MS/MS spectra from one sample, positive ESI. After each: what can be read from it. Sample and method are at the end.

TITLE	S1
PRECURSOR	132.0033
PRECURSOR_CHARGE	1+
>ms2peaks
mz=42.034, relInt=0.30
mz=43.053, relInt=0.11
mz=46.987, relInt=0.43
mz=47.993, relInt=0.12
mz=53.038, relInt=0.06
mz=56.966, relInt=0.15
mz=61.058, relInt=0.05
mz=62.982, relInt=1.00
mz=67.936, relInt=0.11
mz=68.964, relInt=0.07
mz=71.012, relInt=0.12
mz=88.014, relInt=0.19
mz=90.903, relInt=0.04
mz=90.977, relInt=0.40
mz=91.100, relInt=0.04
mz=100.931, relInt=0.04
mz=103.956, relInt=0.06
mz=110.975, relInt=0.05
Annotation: Likely inorganic or metal-containing ion. (p = 0.80). RT = 157 s

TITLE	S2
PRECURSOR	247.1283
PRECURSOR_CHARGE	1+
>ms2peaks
mz=44.049, relInt=0.20, assignment=C2H6N+
mz=74.024, relInt=0.23, assignment=C2H4NO2+
mz=83.868, relInt=0.08
mz=84.961, relInt=0.08
mz=86.097, relInt=1.00, assignment=C5H12N+
mz=87.099, relInt=0.14
mz=139.953, relInt=0.04
mz=156.102, relInt=0.03
mz=201.125, relInt=0.76
mz=201.169, relInt=0.02
mz=201.200, relInt=0.02
mz=201.812, relInt=0.03
mz=206.032, relInt=0.32
mz=206.085, relInt=0.03
mz=227.047, relInt=0.11
mz=229.117, relInt=0.13, assignment=C10H17N2O4+ loss of H2O
mz=247.129, relInt=0.65, assignment=C10H19N2O5+ precursor
Annotation: C10H19N2O5+; most likely C10H18N2O5 as [M+H]+. No structure assigned. Likely class: Carboxylic acids and derivatives. (p = 0.80). RT = 155 s.
Structure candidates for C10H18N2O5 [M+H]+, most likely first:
- Ile-Asp, CCC(C)C(N)C(=O)NC(CC(=O)O)C(=O)O: 19%
- Leu-Asp, CC(C)CC(N)C(=O)NC(CC(=O)O)C(=O)O: 10%
- beta-Aspartylleucine, CC(C)CC(NC(=O)CC(N)C(=O)O)C(=O)O: 7%
- Asp-Ile, CCC(C)C(NC(=O)C(N)CC(=O)O)C(=O)O: 3%
- CCCNC(C)C(=O)NC(CC(=O)O)C(=O)O (in silico): 3%
- not listed: 58%

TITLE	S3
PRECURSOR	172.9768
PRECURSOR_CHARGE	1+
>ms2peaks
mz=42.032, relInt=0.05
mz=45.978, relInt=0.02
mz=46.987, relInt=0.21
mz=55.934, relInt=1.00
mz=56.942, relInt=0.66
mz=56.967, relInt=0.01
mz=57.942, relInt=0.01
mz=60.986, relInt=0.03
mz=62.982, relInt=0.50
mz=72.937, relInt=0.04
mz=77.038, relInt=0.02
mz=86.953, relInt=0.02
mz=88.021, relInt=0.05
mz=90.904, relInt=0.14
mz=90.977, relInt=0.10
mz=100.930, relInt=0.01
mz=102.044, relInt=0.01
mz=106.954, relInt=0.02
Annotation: Likely inorganic or metal-containing ion. (p = 0.80). RT = 154 s

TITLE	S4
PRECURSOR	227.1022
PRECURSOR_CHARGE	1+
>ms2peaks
mz=41.038, relInt=0.27, assignment=C3H5+
mz=53.037, relInt=0.06
mz=70.065, relInt=1.00, assignment=C4H8N+
mz=70.088, relInt=0.03
mz=70.104, relInt=0.01
mz=84.044, relInt=0.08, assignment=C4H6NO+
mz=100.954, relInt=0.04
mz=103.952, relInt=0.01
mz=138.014, relInt=0.10
Annotation: C10H15N2O4+; most likely C10H14N2O4 as [M+H]+. No structure assigned. Likely class: Carboxylic acids and derivatives. (p = 0.90). RT = 155 s.
Structure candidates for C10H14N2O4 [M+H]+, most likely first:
- Cyclo(Pro-Glu), O=C(O)CCC1NC(=O)C2CCCN2C1=O: 42%
- not listed: 58%

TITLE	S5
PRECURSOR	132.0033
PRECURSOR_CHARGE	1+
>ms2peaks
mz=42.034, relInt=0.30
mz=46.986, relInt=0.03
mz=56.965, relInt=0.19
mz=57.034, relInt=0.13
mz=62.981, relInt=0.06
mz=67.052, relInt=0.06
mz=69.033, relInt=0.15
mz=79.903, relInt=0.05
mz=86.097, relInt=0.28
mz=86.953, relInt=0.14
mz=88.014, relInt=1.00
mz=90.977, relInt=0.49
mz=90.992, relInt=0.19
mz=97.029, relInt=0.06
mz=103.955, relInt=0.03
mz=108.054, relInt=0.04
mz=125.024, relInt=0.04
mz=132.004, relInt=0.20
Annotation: Probably not a sample metabolite as such: salt cluster ion, C3H4NO2Na2+. This scan alone may not settle the call. (p = 0.95). RT = 156 s

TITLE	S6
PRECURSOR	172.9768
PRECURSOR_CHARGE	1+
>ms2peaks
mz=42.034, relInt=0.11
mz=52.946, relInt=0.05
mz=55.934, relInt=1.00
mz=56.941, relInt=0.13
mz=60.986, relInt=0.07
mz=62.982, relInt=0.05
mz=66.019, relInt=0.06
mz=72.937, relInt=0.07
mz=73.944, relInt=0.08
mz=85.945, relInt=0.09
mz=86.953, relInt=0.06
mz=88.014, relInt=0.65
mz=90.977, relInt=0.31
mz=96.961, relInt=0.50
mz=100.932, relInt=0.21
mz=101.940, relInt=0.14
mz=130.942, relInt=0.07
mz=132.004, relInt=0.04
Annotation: Likely inorganic or metal-containing ion. (p = 0.80). RT = 158 s

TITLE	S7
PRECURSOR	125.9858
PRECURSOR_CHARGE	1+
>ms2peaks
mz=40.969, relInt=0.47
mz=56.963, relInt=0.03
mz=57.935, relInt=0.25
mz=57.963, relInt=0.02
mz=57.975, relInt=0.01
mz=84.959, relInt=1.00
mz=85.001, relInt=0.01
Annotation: Likely inorganic or metal-containing ion. This scan alone may not settle the call. (p = 0.78). RT = 156 s

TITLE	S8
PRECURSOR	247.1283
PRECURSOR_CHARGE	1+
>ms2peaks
mz=41.039, relInt=0.34, assignment=C3H5+
mz=44.049, relInt=1.00, assignment=C2H6N+
mz=46.037, relInt=0.02
mz=74.024, relInt=0.61, assignment=C2H4NO2+
mz=86.095, relInt=0.24, assignment=C5H12N+
mz=91.003, relInt=0.10, assignment=C2H3O4+
mz=97.073, relInt=0.07
mz=157.943, relInt=0.27
Annotation: C10H19N2O5+; most likely C10H18N2O5 as [M+H]+. No structure assigned. This scan alone may not settle the call. (p = 0.93). RT = 155 s.
Structure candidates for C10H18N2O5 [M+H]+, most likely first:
- beta-Aspartylleucine, CC(C)CC(NC(=O)CC(N)C(=O)O)C(=O)O: 32%
- not listed: 68%

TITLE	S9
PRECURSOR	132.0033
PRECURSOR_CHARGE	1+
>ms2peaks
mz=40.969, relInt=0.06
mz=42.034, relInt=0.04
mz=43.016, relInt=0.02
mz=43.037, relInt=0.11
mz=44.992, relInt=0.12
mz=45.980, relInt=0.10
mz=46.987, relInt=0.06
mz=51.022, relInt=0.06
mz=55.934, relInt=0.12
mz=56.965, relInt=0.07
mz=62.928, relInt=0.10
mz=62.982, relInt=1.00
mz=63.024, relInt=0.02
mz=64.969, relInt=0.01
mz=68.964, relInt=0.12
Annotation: Likely inorganic or metal-containing ion. (p = 0.80). RT = 156 s

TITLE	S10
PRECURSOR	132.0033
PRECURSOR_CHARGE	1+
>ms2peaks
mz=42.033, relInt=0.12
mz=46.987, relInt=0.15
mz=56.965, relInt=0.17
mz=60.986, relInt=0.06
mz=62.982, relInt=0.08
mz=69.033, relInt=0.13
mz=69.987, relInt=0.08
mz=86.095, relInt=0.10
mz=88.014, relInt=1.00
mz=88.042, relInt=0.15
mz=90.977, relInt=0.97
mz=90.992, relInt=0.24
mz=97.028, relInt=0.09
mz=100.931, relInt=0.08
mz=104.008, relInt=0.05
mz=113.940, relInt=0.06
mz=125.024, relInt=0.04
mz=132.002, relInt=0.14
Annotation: Probably not a sample metabolite as such: salt cluster ion, C3H4NO2Na2+. This scan alone may not settle the call. (p = 0.95). RT = 157 s

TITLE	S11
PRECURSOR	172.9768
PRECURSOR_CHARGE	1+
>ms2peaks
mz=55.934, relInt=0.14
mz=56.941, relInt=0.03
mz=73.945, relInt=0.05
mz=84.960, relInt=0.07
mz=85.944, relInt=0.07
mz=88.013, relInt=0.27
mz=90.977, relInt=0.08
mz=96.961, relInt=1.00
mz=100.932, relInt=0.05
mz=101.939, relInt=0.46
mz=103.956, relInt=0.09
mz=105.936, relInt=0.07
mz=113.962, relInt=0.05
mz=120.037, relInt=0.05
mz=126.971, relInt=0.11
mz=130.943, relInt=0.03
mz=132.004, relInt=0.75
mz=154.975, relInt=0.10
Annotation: Likely inorganic or metal-containing ion. (p = 0.80). RT = 158 s

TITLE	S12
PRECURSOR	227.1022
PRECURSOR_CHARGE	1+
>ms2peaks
mz=41.038, relInt=0.27, assignment=C3H5+
mz=56.048, relInt=0.37
mz=70.065, relInt=0.81, assignment=C4H8N+
mz=84.044, relInt=1.00, assignment=C4H6NO+
mz=84.088, relInt=0.02
mz=84.119, relInt=0.06
mz=116.070, relInt=0.59, assignment=C5H10NO2+
mz=116.943, relInt=0.02
mz=123.041, relInt=0.04
mz=136.064, relInt=0.06
mz=139.991, relInt=0.06
mz=150.995, relInt=0.24
mz=151.085, relInt=0.06
mz=153.101, relInt=0.14
mz=181.100, relInt=0.50
Annotation: C10H15N2O4+; most likely C10H14N2O4 as [M+H]+. No structure assigned. This scan alone may not settle the call. (p = 0.87). RT = 155 s.
Structure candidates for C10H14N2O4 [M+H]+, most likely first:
- Cyclo(Pro-Glu), O=C(O)CCC1NC(=O)C2CCCN2C1=O: 38%
- not listed: 62%

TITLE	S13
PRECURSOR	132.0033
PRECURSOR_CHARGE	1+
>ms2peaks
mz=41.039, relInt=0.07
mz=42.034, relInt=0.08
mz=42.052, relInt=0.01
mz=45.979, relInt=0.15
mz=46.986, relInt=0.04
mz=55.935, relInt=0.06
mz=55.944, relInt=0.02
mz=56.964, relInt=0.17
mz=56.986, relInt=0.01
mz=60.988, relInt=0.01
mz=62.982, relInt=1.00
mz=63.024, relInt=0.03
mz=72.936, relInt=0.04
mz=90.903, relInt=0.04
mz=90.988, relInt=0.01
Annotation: Likely inorganic or metal-containing ion. (p = 0.80). RT = 157 s

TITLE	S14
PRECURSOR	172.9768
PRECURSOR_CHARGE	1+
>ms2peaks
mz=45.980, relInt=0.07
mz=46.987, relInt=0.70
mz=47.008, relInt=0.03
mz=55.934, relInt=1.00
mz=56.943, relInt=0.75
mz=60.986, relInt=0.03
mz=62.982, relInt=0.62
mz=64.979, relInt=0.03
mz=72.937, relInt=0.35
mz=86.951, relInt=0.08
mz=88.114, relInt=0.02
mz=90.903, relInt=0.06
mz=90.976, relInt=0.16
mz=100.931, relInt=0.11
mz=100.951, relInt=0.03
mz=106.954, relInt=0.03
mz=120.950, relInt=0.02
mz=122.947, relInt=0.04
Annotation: Likely inorganic or metal-containing ion. (p = 0.80). RT = 158 s

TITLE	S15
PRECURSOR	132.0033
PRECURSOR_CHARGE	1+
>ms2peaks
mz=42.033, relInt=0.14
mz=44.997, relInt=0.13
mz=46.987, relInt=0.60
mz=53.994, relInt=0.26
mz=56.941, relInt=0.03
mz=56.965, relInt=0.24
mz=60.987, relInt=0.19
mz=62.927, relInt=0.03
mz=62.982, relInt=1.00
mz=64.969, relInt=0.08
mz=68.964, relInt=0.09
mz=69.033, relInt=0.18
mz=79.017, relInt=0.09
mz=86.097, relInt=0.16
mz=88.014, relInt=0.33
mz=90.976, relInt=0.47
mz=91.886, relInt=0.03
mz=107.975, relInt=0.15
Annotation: Probably not a sample metabolite as such: salt cluster ion, C3H4NO2Na2+. (p = 0.97). RT = 156 s

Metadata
Organism: Aspergillus section Flavi
Acquired on: Agilent Quadrupole Time-of-Flight LC/MS
Sample metadata: medium: Czapek yeast agar (CYA); extract: isopropanol:ethyl acetate (1:3) with 1% formic acid; time: 7 days; material: agar culture plugs
Dataset: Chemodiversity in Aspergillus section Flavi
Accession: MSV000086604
